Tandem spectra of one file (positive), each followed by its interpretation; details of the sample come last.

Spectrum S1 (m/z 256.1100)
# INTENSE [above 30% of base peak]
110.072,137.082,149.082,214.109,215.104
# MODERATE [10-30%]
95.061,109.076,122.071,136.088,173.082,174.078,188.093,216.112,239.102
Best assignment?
Likely inorganic or metal-containing ion. This scan alone may not settle the call. (p = 0.78). Retention time: 723 s.

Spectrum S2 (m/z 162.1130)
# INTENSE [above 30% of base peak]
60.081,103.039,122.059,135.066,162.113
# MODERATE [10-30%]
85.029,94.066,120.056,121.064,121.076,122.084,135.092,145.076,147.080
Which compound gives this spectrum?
The ion is C7H16NO3+. Retention time: 723 s.

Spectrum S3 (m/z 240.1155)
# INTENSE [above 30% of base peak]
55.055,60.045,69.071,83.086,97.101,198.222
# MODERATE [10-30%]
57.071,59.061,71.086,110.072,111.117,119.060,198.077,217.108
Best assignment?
Low-mass fragments fit 119.060 C7H7N2+, 111.117 C8H15+, 97.101 C7H13+, 83.086 C6H11+, 71.086 C5H11+, 69.071 C5H9+, 60.045 C2H6NO+, 59.061 C2H7N2+, 57.071 C4H9+, 55.055 C4H7+. Formula: undetermined. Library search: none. Retention time: 723 s.

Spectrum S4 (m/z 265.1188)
# INTENSE [above 30% of base peak]
59.061 [C2H7N2+],81.070 [C6H9+ (loss of C7H8N2O4)],95.086 [C7H11+ (loss of C6H6N2O4)],110.072,128.954,178.160
# MODERATE [10-30%]
130.050 [C5H8NO3+ (loss of C8H9NO)]
Annotation?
Tentatively Phenylacetylglutamine, NC(=O)CCC(NC(=O)Cc1ccccc1)C(=O)O (C13H16N2O4, [M+H]+). Class: Carboxylic acids and derivatives. This scan alone may not settle the call. (p = 0.65). Retention time: 723 s.
Ranked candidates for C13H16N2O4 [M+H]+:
  Phenylacetylglutamine, NC(=O)CCC(NC(=O)Cc1ccccc1)C(=O)O, p=65%
  not listed, p=35%

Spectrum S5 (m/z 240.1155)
# INTENSE [above 30% of base peak]
55.055 [C4H7+ (loss of C9H12ClNO)],60.045 [C2H6NO+ (loss of C11H13Cl)],69.071 [C5H9+ (loss of C8H10ClNO)],83.086 [C6H11+ (loss of C7H8ClNO)],97.102 [C7H13+ (loss of C6H6ClNO)],111.117 [C8H15+ (loss of C5H4ClNO)],198.222
# MODERATE [10-30%]
57.071 [C4H9+ (loss of C9H10ClNO)],71.086 [C5H11+ (loss of C8H8ClNO)],100.113 [C6H14N+ (loss of C7H5ClO)],119.061,181.195
# FAINT [below 10%]
110.072,125.132 [C9H17+ (loss of C4H2ClNO)]
Identity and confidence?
Likely formula C13H18ClNO ([M+H]+, ion C13H19ClNO+). This scan alone may not settle the call. (p = 0.73). Retention time: 723 s.

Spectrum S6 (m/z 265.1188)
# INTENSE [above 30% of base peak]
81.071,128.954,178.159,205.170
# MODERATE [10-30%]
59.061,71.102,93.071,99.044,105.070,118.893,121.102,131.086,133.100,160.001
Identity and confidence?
Ion formula probably C13H17N2O4+. This scan alone may not settle the call. Retention time: 724 s.

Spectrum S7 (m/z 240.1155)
# INTENSE [above 30% of base peak]
55.055 [C4H7+ (loss of C9H12ClNO)],60.045 [C2H6NO+ (loss of C11H13Cl)],69.071 [C5H9+ (loss of C8H10ClNO)],83.086 [C6H11+ (loss of C7H8ClNO)],97.102 [C7H13+ (loss of C6H6ClNO)],198.222
# MODERATE [10-30%]
57.071 [C4H9+ (loss of C9H10ClNO)],58.066 [C3H8N+ (loss of C10H11ClO)],85.102 [C6H13+ (loss of C7H6ClNO)],100.113 [C6H14N+ (loss of C7H5ClO)],111.117 [C8H15+ (loss of C5H4ClNO)],119.060,125.133 [C9H17+ (loss of C4H2ClNO)]
# FAINT [below 10%]
181.195
Identity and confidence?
Likely formula C13H18ClNO ([M+H]+, ion C13H19ClNO+). This scan alone may not settle the call. (p = 0.72). Retention time: 724 s.

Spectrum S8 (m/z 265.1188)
# INTENSE [above 30% of base peak]
55.055 [C4H7+],81.071 [C6H9+ (loss of C7H8N2O4)],91.055 [C7H7+ (loss of C6H10N2O4)],93.070 [C7H9+ (loss of C6H8N2O4)],95.086 [C7H11+ (loss of C6H6N2O4)],99.044 [C5H7O2+ (loss of C8H10N2O2)],107.086 [C8H11+ (loss of C5H6N2O4)],109.065 [C7H9O+ (loss of C6H8N2O3)],121.065 [C8H9O+ (loss of C5H8N2O3)],121.102 [C9H13+ (loss of C4H4N2O4)],178.159,205.123,247.134,247.169
Best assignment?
Ion formula probably C13H17N2O4+. This scan alone may not settle the call. (p = 0.85). Retention time: 724 s.

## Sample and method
Source given for the study: chemicals
Mass spectrometer: Q Exactive Plus
Material: phenylacetyl L-glutamine
Setting: Floor surface
Time: 10080 min
Dose: 100 uM
Data set: Swabbing Project Massive Documents data
MassIVE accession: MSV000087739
